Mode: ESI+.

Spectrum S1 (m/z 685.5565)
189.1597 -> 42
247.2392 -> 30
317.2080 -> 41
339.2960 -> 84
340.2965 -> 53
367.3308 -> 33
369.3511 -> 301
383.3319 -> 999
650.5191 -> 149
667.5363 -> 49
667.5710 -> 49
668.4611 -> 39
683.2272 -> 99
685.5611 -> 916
Best ion formula, uncertain: C47H73O3+. Another ion of the same compound would help confirm this. Estimated probability 0.68. It comes off at 7.6 min.
Fragment ions: 685.5611 C47H73O3+ precursor; 383.3319 C27H43O+; 369.3511 C27H45+

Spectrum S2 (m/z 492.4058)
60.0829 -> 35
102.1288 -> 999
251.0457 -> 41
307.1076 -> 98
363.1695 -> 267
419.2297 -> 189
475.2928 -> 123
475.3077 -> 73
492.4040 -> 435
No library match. Formula candidates: C30H54NO4+ (28% of fragment height). Small ions: 102.1288 C6H16N+. It comes off at 7.9 min.

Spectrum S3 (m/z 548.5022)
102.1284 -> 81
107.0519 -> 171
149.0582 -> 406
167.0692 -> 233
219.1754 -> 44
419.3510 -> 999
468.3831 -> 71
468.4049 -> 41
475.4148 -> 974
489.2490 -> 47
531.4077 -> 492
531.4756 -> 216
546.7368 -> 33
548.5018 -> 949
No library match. Formula: undetermined. Mass differences fit NH3 to 531.4756. Small ions: 102.1284 C6H16N+. It comes off at 11.2 min.

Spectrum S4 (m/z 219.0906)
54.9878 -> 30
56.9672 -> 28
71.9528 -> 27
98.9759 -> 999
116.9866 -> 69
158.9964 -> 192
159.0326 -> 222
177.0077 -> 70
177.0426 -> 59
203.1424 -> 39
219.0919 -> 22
Reads as metal adduct ion. Estimated probability 0.71. It comes off at 11.4 min.

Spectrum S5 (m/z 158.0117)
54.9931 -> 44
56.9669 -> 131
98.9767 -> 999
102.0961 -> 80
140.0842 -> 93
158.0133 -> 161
Reads as inorganic or metal-containing ion. Estimated probability 0.80. It comes off at 11.5 min.

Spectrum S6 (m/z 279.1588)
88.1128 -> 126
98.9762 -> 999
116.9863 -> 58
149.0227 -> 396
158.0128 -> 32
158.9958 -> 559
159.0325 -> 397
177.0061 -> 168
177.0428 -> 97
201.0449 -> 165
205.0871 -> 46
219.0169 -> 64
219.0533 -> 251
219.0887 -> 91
Likely calcium adduct ion: CaC10H27N2O4+. Estimated probability 0.73. It comes off at 11.5 min.

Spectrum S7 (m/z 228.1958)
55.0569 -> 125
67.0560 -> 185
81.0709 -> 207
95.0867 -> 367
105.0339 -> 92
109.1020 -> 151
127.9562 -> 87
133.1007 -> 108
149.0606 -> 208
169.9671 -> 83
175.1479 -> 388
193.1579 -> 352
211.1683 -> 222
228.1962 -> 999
Ion formula C13H26NO2+; adduct and structure open. A better scan would help confirm this. It comes off at 18.0 min.

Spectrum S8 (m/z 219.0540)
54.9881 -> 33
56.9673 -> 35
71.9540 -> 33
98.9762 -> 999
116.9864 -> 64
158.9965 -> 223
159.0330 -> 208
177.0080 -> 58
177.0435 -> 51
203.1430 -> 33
Reads as metal adduct ion. Estimated probability 0.60. It comes off at 18.0 min.

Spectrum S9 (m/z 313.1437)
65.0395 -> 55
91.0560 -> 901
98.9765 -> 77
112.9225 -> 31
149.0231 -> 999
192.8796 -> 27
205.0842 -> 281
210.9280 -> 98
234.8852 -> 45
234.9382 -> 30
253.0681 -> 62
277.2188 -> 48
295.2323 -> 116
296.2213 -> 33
Ion formula C19H21O4+; adduct and structure open. A better scan would help confirm this. It comes off at 18.1 min.

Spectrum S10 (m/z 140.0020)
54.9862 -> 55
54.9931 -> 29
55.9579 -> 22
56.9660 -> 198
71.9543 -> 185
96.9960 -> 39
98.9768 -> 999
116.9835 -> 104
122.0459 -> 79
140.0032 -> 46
Reads as inorganic or metal-containing ion. Estimated probability 0.80. It comes off at 18.2 min.

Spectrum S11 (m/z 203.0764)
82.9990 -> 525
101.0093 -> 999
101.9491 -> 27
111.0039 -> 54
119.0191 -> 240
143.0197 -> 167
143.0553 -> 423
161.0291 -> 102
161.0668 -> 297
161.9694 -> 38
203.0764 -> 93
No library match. Formula: undetermined. Mass differences fit C2H2O to 161.0668, C3H6 to 161.0291, C2H4O2 to 143.0553. It comes off at 18.6 min.

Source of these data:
Run type: pooled QC
Method: reversed phase LC-QTOF
Dataset: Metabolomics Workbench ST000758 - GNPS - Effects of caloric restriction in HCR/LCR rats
